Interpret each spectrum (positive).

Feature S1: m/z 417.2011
m/z=192.077 y=999 ann=C9H10N3O2+
m/z=209.103 y=535 ann=C9H13N4O2+
m/z=155.072 y=160
m/z=149.073 y=103 ann=C8H9N2O+
m/z=193.082 y=101
m/z=173.083 y=95 ann=C9H9N4+
m/z=210.108 y=40
m/z=129.056 y=32
m/z=175.053 y=23
m/z=217.110 y=23
m/z=111.045 y=22
m/z=101.061 y=22
m/z=271.043 y=21
m/z=180.814 y=20
Interpretation: Best ion formula, uncertain: C18H25N8O4+. This ion alone may not settle the call. It comes off at 0.7 min.

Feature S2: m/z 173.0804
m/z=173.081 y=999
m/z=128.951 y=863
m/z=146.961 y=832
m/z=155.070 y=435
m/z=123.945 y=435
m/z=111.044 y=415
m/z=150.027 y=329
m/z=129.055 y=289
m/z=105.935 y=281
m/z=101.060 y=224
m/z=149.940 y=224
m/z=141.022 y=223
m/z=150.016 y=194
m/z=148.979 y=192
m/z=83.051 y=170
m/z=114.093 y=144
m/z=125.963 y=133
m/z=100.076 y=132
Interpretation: Best ion formula, uncertain: C8H13O4+. May be an in-source fragment. Some main peaks are unassigned, so the spectrum may be mixed. It comes off at 0.7 min.

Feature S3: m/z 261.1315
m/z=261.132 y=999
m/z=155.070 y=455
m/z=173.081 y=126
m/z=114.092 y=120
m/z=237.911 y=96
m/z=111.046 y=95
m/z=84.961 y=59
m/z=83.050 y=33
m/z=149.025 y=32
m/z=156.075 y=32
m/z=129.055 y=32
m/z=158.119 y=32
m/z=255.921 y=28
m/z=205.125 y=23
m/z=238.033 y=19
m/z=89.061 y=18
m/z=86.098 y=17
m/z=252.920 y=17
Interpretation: Likely magnesium adduct ion: MgC12H19N3O2+. It comes off at 0.7 min.

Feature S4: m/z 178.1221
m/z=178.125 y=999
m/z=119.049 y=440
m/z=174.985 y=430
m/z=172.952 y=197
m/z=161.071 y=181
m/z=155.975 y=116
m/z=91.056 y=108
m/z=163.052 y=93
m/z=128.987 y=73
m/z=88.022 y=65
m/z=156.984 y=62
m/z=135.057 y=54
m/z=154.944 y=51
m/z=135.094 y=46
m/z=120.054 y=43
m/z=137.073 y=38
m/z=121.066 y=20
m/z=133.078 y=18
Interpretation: Composition C11H16NO+; not identified further. This scan alone may not settle the call. It comes off at 0.8 min.

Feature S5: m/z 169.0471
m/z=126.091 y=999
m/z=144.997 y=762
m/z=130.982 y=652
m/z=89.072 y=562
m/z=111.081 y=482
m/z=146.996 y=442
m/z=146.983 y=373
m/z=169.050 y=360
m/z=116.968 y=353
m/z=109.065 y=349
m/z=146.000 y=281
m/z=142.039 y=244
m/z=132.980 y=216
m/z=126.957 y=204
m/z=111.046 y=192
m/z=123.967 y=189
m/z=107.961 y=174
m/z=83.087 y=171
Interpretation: Best ion formula, uncertain: C6H10NaO4+. This scan alone may not settle the call. Some main peaks are unassigned, so the spectrum may be mixed. It comes off at 0.8 min.

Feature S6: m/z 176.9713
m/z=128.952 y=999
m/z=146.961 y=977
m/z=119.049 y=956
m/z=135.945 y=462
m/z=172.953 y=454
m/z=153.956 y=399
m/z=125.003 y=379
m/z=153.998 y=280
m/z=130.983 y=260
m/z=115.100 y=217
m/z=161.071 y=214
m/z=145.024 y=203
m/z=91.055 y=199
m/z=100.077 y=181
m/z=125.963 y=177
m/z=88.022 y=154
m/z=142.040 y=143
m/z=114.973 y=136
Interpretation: Likely iron adduct ion: FeC3H7NO4+. It comes off at 0.8 min.

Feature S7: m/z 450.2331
m/z=155.070 y=999
m/z=433.207 y=832 ann=C20H33O10+ (loss of NH3)
m/z=434.209 y=200
m/z=173.083 y=195
m/z=217.111 y=178
m/z=156.074 y=100
m/z=389.182 y=90 ann=C18H29O9+ (loss of C2H7NO)
m/z=111.045 y=83 ann=C6H7O2+
m/z=129.057 y=49
m/z=433.150 y=40
m/z=435.218 y=27
m/z=127.077 y=27
m/z=83.050 y=26
m/z=231.089 y=21
Interpretation: Likely 1,4,7,14,17,20-hexaoxacyclohexacosane-8,13,21,26-tetrone, O=C1CCCCC(=O)OCCOCCOC(=O)CCCCC(=O)OCCOCCO1 (C20H32O10, [M+NH4]+). Likely class: Carboxylic acids and derivatives. It comes off at 0.8 min.
Chance of each structure for C20H32O10 [M+NH4]+: 1,4,7,14,17,20-hexaoxacyclohexacosane-8,13,21,26-tetrone, O=C1CCCCC(=O)OCCOCCOC(=O)CCCCC(=O)OCCOCCO1, p=0.74; none of these, p=0.26

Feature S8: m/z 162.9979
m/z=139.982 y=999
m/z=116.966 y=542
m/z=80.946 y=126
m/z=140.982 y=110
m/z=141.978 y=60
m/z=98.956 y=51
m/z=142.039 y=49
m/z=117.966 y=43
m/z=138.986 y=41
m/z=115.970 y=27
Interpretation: Reads as inorganic or metal-containing ion. It comes off at 0.8 min.

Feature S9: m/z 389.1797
m/z=149.023 y=999 ann=C8H5O3+
m/z=155.070 y=774
m/z=389.180 y=282 ann=C18H29O9+ precursor
m/z=173.081 y=241 ann=C8H13O4+
m/z=217.107 y=145 ann=C10H17O5+
m/z=111.044 y=116 ann=C6H7O2+
m/z=167.036 y=108
m/z=156.074 y=60
m/z=83.051 y=53 ann=C5H7O+
m/z=127.077 y=50 ann=C7H11O2+
m/z=345.161 y=45
m/z=174.087 y=37
m/z=129.056 y=33
m/z=261.137 y=32
Interpretation: Tentatively 1,4,7,14,17-pentaoxacyclotricosane-8,13,18,23-tetrone, O=C1CCCCC(=O)OCCOC(=O)CCCCC(=O)OCCOCCO1 (C18H28O9, [M+H]+). It comes off at 0.8 min.
Chance of each structure for C18H28O9 [M+H]+: 1,4,7,14,17-pentaoxacyclotricosane-8,13,18,23-tetrone, O=C1CCCCC(=O)OCCOC(=O)CCCCC(=O)OCCOCCO1, p=0.65; none of these, p=0.35

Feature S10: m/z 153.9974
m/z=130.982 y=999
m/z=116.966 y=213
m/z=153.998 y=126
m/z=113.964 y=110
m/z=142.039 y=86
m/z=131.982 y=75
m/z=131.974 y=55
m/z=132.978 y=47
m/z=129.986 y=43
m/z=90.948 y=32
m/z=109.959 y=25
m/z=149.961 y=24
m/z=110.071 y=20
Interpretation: Reads as inorganic or metal-containing ion. It comes off at 0.8 min.

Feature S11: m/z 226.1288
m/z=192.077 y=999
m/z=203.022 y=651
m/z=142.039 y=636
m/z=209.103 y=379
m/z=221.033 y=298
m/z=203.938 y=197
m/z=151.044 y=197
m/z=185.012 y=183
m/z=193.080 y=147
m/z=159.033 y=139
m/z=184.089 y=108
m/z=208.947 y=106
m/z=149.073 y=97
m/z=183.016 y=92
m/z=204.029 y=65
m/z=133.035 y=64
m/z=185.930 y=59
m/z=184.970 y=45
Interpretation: Best ion formula, uncertain: C9H16N5O2+. Some main peaks are unassigned, so the spectrum may be mixed. It comes off at 0.8 min.

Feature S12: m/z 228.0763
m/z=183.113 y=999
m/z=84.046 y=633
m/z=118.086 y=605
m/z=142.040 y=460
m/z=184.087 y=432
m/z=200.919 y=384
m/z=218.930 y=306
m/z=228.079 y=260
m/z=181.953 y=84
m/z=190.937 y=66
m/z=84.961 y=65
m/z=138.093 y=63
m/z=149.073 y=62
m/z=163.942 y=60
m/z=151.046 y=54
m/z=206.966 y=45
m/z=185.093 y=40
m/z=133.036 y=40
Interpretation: Neutral losses: CO2 to 184.087. Small ions: 118.086 C5H12NO2+, 84.046 C4H6NO+. It comes off at 0.9 min.

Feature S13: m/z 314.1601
m/z=123.092 y=999 ann=C7H11N2+
m/z=149.073 y=270 ann=C8H9N2O+
m/z=149.061 y=164 ann=C9H9O2+
m/z=216.126 y=110
m/z=166.100 y=102
m/z=271.156 y=44 ann=C15H19N4O+ (loss of HNCO)
m/z=124.097 y=33
m/z=150.076 y=29
m/z=297.138 y=26
m/z=106.066 y=25
m/z=308.903 y=24
m/z=159.067 y=23
m/z=103.077 y=22
Interpretation: C16H20N5O2+; most likely C16H19N5O2 as [M+H]+. No structure assigned. It comes off at 0.9 min.

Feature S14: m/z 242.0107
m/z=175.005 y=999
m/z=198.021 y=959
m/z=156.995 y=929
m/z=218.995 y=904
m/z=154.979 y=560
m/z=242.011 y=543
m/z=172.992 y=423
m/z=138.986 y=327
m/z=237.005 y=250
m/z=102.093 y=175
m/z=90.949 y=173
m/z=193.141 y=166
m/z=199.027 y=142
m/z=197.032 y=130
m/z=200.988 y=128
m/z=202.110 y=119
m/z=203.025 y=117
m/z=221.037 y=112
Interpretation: Likely iron adduct ion: FeC8H12NO4+. It comes off at 0.9 min.

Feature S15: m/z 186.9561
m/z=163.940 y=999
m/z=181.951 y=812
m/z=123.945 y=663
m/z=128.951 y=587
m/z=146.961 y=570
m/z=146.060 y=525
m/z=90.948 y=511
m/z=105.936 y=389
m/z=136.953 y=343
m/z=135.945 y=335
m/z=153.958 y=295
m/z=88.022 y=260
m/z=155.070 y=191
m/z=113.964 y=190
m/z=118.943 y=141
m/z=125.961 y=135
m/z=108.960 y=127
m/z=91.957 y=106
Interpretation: Reads as inorganic or metal-containing ion. It comes off at 0.9 min.

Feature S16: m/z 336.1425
m/z=336.143 y=999 ann=C16H19N5NaO2+ precursor
m/z=214.062 y=81
m/z=319.119 y=25 ann=C16H16N4NaO2+ (loss of NH3)
m/z=234.858 y=17
m/z=260.749 y=15
m/z=87.045 y=12 ann=C4H7O2+
Interpretation: Best ion formula, uncertain: C16H19N5NaO2+. This ion alone may not settle the call. It comes off at 0.9 min.

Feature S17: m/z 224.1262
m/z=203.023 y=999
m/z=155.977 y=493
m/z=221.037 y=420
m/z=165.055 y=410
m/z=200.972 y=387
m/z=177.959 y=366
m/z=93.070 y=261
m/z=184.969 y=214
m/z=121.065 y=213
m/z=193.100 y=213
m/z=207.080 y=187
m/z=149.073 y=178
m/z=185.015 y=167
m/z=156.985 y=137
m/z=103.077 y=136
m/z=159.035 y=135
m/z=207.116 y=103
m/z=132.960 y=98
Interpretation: Neutral losses: C3H9N to 165.055. Small ions: 103.077 C5H11O2+. It comes off at 0.9 min.

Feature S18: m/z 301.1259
m/z=301.126 y=999 ann=C13H18N4NaO3+ precursor
m/z=102.092 y=573 ann=C5H12NO+
m/z=214.059 y=190 ann=C9H9N3NaO2+ (loss of C4H9NO)
m/z=123.117 y=182 ann=C9H15+
m/z=81.071 y=25 ann=C6H9+
m/z=278.898 y=22
m/z=215.064 y=19
m/z=162.078 y=17
m/z=84.961 y=16
m/z=103.096 y=15
m/z=109.078 y=13
Interpretation: C13H18N4NaO3+; most likely C13H18N4O3 as [M+Na]+. No structure assigned. This ion alone may not settle the call. It comes off at 0.9 min.

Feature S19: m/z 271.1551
m/z=123.092 y=999 ann=C7H11N2+
m/z=156.175 y=117
m/z=124.095 y=91
m/z=149.071 y=69 ann=C8H9N2O+
m/z=106.065 y=51 ann=C7H8N+
m/z=108.070 y=41
Interpretation: Best ion formula, uncertain: C15H19N4O+. It comes off at 1.0 min.
Chance of each structure for C15H18N4O [M+H]+: 1,3-bis(5-amino-2-methylphenyl)urea, Cc1ccc(N)cc1NC(=O)Nc1cc(N)ccc1C, p=0.45; 1,3-bis(3-amino-4-methylphenyl)urea, Cc1ccc(NC(=O)Nc2ccc(C)c(N)c2)cc1N, p=0.05; 1,3-bis(3-amino-2-methylphenyl)urea, Cc1c(N)cccc1NC(=O)Nc1cccc(N)c1C, p=0.03; none of these, p=0.47

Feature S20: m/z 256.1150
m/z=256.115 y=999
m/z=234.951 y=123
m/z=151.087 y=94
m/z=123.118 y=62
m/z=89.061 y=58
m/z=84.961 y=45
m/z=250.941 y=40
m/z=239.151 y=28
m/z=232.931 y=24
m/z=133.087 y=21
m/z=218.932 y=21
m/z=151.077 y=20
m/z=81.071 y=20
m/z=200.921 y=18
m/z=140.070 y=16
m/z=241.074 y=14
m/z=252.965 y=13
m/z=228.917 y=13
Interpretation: Composition C10H19NNaO5+; not identified further. This scan alone may not settle the call. It comes off at 1.0 min.

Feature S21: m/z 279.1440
m/z=88.076 y=999 ann=C4H10NO+
m/z=219.076 y=306 ann=C11H11N2O3+ (loss of C2H8N2)
m/z=149.024 y=222 ann=C8H5O3+
m/z=192.080 y=194
m/z=251.167 y=176
m/z=200.918 y=166
m/z=193.097 y=138 ann=C10H13N2O2+ (loss of C3H6N2O)
m/z=256.912 y=133
m/z=228.917 y=130
m/z=218.932 y=119
m/z=274.923 y=106
m/z=84.961 y=89
m/z=173.083 y=89 ann=C9H9N4+
m/z=237.090 y=83
m/z=107.072 y=81 ann=C4H11O3+
m/z=89.061 y=77
m/z=246.928 y=76
m/z=175.052 y=47 ann=C9H7N2O2+
Interpretation: C13H19N4O3+; most likely C13H18N4O3 as [M+H]+. No structure assigned. It comes off at 1.0 min.

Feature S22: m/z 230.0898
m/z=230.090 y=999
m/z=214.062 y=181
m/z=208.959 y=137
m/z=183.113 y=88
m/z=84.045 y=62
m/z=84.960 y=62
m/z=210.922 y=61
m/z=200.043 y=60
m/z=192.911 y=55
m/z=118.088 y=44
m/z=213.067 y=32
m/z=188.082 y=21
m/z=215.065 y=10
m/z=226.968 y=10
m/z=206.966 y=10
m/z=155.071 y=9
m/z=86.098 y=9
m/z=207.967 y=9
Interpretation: Best ion formula, uncertain: C10H13N3NaO2+. This ion alone may not settle the call. It comes off at 1.0 min.

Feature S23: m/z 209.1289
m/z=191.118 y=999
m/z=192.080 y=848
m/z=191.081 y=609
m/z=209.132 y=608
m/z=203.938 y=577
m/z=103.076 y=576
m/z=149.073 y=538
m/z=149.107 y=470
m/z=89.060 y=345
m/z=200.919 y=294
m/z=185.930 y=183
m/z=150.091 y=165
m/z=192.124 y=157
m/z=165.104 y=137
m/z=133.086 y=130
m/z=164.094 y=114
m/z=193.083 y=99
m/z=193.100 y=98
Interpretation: Neutral losses: H2O to 191.118, C2H4O2 to 149.107. Small ions: 89.060 C4H9O2+. It comes off at 1.1 min.

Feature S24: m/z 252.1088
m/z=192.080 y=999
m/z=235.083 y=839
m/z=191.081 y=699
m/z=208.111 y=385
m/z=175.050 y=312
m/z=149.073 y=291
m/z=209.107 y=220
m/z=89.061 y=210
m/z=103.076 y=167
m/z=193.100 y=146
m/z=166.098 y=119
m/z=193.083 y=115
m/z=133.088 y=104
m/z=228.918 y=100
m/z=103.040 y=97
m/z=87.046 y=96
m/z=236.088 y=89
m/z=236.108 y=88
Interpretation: C10H14N5O3+; most likely C10H13N5O3 as [M+H]+. No structure assigned. It comes off at 1.1 min.

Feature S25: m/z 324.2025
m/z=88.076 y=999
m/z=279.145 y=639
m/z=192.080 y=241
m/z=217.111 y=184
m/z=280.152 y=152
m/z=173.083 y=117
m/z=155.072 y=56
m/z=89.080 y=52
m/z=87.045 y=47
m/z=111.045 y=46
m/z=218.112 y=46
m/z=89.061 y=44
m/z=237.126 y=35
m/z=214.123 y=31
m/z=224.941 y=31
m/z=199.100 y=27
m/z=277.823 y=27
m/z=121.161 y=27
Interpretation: Neutral losses: C2H7N to 279.145. Small ions: 88.076 C4H10NO+. Tentative formulas, best first: C14H30NO7+ 0.26. It comes off at 1.1 min.

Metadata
Sample origin: Homo sapiens
Acquired on: Q Exactive
Preparation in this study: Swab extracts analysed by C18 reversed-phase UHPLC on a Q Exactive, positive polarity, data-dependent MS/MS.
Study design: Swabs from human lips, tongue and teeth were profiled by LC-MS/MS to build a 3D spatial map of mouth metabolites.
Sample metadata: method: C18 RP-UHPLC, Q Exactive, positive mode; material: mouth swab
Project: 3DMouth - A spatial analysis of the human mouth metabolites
